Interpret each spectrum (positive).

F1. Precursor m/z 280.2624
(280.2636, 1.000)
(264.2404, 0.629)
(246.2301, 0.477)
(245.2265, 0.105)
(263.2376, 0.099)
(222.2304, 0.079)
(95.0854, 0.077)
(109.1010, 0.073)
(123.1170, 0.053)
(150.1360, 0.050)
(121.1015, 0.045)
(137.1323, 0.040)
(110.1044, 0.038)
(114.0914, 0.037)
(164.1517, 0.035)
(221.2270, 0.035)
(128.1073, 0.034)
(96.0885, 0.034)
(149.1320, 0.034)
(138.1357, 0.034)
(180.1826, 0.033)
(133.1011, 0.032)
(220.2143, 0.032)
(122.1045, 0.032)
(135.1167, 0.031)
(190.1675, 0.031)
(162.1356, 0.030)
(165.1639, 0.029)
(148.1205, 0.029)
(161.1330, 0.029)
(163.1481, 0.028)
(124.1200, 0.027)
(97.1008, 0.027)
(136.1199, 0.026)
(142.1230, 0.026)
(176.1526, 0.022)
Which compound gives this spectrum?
Composition C18H34NO+; not identified further. A better scan would help confirm this. Some main peaks are unassigned, so the spectrum may be mixed. RT 13.7 min.

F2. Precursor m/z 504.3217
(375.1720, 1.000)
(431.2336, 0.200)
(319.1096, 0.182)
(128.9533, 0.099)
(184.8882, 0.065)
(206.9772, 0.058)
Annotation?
Likely formula C29H43O4P ([M+NH4]+, ion C29H47NO4P+). RT 13.6 min.
Ranked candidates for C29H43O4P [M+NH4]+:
0.36 CC(C)(C)c1cc2c(c(C(C)(C)C)c1)OP(=O)(O)Oc1c(cc(C(C)(C)C)cc1C(C)(C)C)C2
0.64 something else
Fragment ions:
431.2336 = C25H36O4P+ loss of C4H11N
375.1720 = C21H28O4P+
319.1096 = C17H20O4P+

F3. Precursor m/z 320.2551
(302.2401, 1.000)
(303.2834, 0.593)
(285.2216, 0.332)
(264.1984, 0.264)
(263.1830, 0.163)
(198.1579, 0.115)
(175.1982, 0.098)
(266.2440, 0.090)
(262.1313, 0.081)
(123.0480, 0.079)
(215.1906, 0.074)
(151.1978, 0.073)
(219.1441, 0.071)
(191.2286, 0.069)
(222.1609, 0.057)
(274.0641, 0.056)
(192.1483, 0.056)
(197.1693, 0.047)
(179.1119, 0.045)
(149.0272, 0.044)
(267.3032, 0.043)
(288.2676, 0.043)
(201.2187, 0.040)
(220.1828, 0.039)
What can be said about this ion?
Composition C18H35NNaO2+; not identified further. This ion alone may not settle the call. RT 13.4 min.

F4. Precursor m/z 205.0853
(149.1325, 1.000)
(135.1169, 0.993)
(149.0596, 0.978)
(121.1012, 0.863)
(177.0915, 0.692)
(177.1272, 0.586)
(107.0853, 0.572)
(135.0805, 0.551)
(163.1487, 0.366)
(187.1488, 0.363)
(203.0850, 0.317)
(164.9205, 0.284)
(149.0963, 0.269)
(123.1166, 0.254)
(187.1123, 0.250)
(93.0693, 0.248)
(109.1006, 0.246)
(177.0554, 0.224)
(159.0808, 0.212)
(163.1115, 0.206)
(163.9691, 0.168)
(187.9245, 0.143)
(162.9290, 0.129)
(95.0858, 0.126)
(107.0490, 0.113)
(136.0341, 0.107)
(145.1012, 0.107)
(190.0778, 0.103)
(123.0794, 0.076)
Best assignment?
Ion formula probably C12H13O3+. RT 13.3 min.

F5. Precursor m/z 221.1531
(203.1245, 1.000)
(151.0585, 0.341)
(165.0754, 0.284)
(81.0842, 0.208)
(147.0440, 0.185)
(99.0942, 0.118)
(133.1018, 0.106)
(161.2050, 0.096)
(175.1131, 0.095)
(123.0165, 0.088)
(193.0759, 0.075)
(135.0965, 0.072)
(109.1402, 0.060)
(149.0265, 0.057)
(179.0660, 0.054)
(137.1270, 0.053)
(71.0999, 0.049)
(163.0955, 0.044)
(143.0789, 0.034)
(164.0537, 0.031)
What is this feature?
Composition C14H21O2+; not identified further. A better scan would help confirm this. Some main peaks are unassigned, so the spectrum may be mixed. RT 13.4 min.

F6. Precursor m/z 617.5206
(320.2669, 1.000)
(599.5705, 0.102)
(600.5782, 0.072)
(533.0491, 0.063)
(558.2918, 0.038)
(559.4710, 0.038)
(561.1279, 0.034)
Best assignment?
Ion formula probably C36H70N2NaO4+. This ion alone may not settle the call. RT 13.6 min.

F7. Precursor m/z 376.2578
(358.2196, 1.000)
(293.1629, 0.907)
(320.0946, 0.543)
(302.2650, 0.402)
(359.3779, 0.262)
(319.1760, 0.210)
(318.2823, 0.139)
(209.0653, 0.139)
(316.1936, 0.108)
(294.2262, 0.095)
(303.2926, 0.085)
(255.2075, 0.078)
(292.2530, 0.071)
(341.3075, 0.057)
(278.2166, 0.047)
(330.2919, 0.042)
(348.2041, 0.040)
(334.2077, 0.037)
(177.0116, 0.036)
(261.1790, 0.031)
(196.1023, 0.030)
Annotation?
Composition C21H34N3O3+; not identified further. A better scan would help confirm this. RT 13.7 min.

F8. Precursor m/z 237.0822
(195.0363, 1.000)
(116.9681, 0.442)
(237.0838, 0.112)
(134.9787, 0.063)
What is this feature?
Probably not a sample metabolite as such: calcium adduct ion, CaC8H21O3S+. RT 13.7 min.

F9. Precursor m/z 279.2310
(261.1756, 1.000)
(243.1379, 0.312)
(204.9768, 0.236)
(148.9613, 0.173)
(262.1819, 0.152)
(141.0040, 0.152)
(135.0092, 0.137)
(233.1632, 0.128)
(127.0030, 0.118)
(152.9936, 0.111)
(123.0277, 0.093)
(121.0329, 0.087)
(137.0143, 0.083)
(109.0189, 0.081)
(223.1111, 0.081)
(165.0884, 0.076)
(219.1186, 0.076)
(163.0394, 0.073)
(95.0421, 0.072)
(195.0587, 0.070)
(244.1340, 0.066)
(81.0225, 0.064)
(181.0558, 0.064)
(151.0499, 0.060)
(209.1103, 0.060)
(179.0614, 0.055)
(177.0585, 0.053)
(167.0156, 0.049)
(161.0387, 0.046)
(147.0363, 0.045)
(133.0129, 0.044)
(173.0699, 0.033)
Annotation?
Ion formula probably C18H31O2+. Some main peaks are unassigned, so the spectrum may be mixed. RT 13.2 min.

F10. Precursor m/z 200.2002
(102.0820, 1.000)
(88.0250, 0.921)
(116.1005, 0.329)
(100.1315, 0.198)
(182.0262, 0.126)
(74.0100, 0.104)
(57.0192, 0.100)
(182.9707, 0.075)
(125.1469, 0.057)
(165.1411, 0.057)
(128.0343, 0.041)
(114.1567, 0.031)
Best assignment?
Ion formula probably C12H26NO+. Some main peaks are unassigned, so the spectrum may be mixed. RT 13.6 min.

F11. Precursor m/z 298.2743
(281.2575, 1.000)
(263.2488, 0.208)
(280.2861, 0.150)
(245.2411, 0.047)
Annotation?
Ion formula probably C18H36NO2+. A better scan would help confirm this. Some main peaks are unassigned, so the spectrum may be mixed. RT 13.4 min.

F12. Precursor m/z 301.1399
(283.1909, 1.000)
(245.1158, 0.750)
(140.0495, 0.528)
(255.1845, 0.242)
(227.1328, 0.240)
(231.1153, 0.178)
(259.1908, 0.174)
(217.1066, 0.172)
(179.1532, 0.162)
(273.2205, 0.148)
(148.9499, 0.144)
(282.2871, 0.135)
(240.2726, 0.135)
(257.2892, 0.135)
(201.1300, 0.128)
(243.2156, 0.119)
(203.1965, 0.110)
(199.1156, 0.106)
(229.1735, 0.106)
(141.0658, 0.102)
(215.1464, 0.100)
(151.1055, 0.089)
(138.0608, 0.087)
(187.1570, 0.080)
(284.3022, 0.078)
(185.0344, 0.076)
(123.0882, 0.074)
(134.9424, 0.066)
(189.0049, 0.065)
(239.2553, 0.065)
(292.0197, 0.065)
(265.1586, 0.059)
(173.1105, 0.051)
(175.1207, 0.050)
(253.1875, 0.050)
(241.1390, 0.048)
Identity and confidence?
Ion formula probably C16H22NaO4+. Some main peaks are unassigned, so the spectrum may be mixed. RT 13.3 min.

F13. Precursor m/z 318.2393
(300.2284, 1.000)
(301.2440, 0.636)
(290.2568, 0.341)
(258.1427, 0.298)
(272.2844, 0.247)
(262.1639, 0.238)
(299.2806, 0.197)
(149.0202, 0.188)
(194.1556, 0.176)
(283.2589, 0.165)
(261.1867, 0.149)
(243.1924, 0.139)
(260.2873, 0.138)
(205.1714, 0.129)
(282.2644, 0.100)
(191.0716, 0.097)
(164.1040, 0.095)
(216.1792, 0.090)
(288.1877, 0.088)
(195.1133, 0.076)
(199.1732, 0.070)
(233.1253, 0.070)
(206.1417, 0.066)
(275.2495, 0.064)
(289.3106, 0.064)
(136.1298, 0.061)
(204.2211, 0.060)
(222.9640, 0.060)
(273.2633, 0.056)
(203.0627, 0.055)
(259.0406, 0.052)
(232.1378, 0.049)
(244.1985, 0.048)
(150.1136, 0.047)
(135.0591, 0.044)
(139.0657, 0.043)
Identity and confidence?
Composition C18H33NNaO2+; not identified further. This ion alone may not settle the call. RT 13.5 min.

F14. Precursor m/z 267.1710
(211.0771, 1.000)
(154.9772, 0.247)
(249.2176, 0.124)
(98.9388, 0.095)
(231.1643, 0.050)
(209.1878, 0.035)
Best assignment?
Composition C12H28O4P+; not identified further. A better scan would help confirm this. Some main peaks are unassigned, so the spectrum may be mixed. RT 13.2 min.

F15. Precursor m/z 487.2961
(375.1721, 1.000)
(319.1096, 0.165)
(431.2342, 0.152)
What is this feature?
[M+H]+ of C29H43O4P; best candidate, uncertain: CC(C)(C)c1cc2c(c(C(C)(C)C)c1)OP(=O)(O)Oc1c(cc(C(C)(C)C)cc1C(C)(C)C)C2. Likely class: Organic phosphoric acids and derivatives. RT 13.6 min.
Ranked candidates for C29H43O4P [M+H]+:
0.53 CC(C)(C)c1cc2c(c(C(C)(C)C)c1)OP(=O)(O)Oc1c(cc(C(C)(C)C)cc1C(C)(C)C)C2
0.04 CC(C)(C)c1ccc2c(C(C)(C)C)c1Cc1c(C(C)(C)C)ccc(c1C(C)(C)C)OP(=O)(O)O2
0.04 COP1(=O)Oc2c(cc(C(C)(C)C)cc2C(C)(C)C)-c2cc(C(C)(C)C)cc(C(C)(C)C)c2O1
0.04 CC(C)(C)c1cc2c(c(C(C)(C)C)c1)Cc1c(cc(C(C)(C)C)cc1C(C)(C)C)OP(=O)(O)O2
0.35 something else
Fragment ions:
431.2342 = C25H36O4P+ loss of C4H8
375.1721 = C21H28O4P+
319.1096 = C17H20O4P+

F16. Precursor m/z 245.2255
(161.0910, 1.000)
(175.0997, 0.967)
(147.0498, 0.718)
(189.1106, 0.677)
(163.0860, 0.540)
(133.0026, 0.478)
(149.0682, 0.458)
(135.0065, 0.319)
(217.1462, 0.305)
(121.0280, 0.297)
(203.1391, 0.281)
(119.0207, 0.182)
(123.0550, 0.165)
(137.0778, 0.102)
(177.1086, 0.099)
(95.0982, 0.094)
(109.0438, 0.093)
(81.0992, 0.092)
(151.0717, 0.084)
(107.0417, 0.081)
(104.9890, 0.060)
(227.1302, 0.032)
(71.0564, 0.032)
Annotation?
Composition C18H29+; not identified further. A better scan would help confirm this. Some main peaks are unassigned, so the spectrum may be mixed. RT 13.6 min.

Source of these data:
Species: Homo sapiens
Mass spectrometer: LTQ Orbitrap Velos
Run details: method: lipidomics, positive mode; time: 18 hours; material: Calu-3 2B4 cells; treatment: MERS-CoV delta35 mutant infection
Data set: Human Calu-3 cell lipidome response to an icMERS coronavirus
